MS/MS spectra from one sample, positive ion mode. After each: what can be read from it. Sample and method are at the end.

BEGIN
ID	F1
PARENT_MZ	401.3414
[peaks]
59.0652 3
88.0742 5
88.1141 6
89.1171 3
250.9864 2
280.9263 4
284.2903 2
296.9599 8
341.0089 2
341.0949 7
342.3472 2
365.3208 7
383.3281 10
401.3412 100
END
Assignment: Likely formula C27H44O2 ([M+H]+, ion C27H45O2+). tR 3.7 min.

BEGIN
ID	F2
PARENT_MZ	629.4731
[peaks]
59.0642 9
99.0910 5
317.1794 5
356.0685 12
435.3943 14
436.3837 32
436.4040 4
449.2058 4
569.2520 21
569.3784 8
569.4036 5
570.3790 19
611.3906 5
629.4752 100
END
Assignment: The ion is C34H65N2O8+. This ion alone may not settle the call. tR 3.5 min.

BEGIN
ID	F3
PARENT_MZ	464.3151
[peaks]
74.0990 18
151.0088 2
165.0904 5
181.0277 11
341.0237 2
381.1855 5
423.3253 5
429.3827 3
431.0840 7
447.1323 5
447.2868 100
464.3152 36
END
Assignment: Tentative formulas, best first: C30H42NO3+, score 0.40. tR 3.7 min.

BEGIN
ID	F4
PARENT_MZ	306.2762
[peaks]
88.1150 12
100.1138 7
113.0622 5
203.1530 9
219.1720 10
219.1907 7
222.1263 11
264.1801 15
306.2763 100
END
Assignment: The ion is C18H37NNaO+. This ion alone may not settle the call. tR 3.7 min.

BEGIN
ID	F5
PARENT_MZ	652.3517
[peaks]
163.1110 3
219.1711 3
467.1309 5
523.2047 12 "C26H37O7P2+"
579.2650 24 "C30H45O7P2+ loss of C4H11N"
592.1974 3
635.3261 100 "C34H53O7P2+ loss of NH3"
652.3531 9 "C34H56NO7P2+ precursor"
END
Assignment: Best ion formula, uncertain: C34H56NO7P2+. (p = 0.57). tR 3.7 min.

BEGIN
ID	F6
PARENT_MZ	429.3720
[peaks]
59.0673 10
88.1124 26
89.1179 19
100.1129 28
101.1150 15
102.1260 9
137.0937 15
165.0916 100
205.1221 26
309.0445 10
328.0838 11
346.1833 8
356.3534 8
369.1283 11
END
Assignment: The ion is C29H49O2+. tR 3.6 min.

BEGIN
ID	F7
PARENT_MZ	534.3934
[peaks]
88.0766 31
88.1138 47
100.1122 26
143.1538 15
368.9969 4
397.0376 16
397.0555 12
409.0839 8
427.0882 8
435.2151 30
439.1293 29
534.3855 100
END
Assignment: Fragments with one fitting formula: 143.1538 C8H19N2+, 100.1122 C6H14N+, 88.0766 C4H10NO+. tR 3.7 min.

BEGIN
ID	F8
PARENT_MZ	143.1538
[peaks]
59.0639 11
60.0471 2
84.0816 6 "C5H10N+ loss of C3H9N"
101.0367 1
101.1079 14 "C5H13N2+ loss of C3H6"
102.0916 2
125.1087 1
143.1543 100 "C8H19N2+ precursor"
END
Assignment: Likely formula C8H18N2 ([M+H]+, ion C8H19N2+). Likely class: Organonitrogen compounds. (p = 0.87). tR 3.6 min.
Structure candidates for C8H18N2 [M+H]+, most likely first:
N,N'-di(propan-2-yl)ethene-1,2-diamine, CC(C)NC=CNC(C)C: 0.06
N,N'-di(propan-2-yl)ethanimidamide, CC(=NC(C)C)NC(C)C: 0.06
none of these: 0.88

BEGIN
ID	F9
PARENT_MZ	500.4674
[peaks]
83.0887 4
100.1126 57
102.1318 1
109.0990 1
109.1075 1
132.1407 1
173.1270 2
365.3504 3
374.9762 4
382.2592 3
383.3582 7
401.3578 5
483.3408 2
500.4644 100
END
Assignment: Fragments with one fitting formula: 100.1126 C6H14N+. Tentative formulas, best first: C30H62NO4+, score 0.11. tR 3.6 min.

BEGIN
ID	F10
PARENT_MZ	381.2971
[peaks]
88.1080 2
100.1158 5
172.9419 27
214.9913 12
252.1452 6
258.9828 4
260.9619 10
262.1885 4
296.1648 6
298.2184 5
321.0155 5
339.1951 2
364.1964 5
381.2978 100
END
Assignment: The ion is C21H42NaO4+. This ion alone may not settle the call. tR 3.7 min.

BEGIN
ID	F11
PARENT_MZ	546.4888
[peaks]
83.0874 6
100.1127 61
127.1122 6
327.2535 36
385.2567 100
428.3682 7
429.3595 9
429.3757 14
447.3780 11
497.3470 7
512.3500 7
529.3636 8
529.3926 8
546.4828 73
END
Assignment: Fragments with one fitting formula: 127.1122 C8H15O+, 100.1127 C6H14N+. tR 3.6 min.

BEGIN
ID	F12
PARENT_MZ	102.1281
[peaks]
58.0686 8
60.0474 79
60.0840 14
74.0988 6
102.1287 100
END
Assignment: Best ion formula, uncertain: C6H16N+. tR 3.6 min.

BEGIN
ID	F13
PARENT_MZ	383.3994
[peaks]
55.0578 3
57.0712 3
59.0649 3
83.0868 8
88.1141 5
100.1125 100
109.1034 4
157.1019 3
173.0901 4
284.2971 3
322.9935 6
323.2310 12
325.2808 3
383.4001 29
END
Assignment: Fragments with one fitting formula: 100.1125 C6H14N+. Tentative formulas, best first: C24H51N2O+, score 0.09. tR 3.7 min.

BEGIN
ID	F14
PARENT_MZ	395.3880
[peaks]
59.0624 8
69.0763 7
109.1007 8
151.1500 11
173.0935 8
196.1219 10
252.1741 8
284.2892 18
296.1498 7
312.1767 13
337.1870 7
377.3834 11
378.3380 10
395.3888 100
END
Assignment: The ion is C26H51O2+. This scan alone may not settle the call. tR 3.7 min.

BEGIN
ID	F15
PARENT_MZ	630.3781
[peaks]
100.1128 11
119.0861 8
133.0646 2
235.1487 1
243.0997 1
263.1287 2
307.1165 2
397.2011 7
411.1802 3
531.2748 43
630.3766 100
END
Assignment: Fragments with one fitting formula: 119.0861 C9H11+, 100.1128 C6H14N+. Tentative formulas, best first: C39H52NO6+, score 0.20; C32H57NO9P+, score 0.15. tR 3.5 min.

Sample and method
Species: Homo sapiens
Study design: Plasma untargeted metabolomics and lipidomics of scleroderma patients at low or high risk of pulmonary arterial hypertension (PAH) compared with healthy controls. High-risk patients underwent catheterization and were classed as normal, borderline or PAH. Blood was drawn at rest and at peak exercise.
Run details: treatment: peak exercise; method: reversed-phase LC-MS, positive mode, QTOF; clinical group: healthy control; material: plasma
Title: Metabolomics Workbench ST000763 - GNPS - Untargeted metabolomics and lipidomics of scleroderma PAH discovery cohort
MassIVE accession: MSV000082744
